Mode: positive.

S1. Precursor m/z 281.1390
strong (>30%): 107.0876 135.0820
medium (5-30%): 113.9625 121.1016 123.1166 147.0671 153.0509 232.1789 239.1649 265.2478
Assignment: Ion formula C15H21O5+; adduct and structure open. A better scan would help confirm this. Some main peaks are unassigned, so the spectrum may be mixed. It comes off at 7.5 min.

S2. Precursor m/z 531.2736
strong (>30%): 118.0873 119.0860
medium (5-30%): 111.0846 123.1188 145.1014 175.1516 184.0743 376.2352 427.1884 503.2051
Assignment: Small ions: 145.1014 C11H13+, 119.0860 C9H11+, 118.0873 C5H12NO2+. Formula: undetermined. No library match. It comes off at 7.5 min.

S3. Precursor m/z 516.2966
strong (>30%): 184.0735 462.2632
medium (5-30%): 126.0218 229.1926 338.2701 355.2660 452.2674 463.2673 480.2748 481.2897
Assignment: Formula: undetermined. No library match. It comes off at 7.6 min.

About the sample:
Organism: Mus musculus
MS platform: maXis 4G
Preparation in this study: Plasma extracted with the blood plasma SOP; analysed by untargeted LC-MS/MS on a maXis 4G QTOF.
Group: germ-free mouse
Dataset: Nobel twin study blood plasma
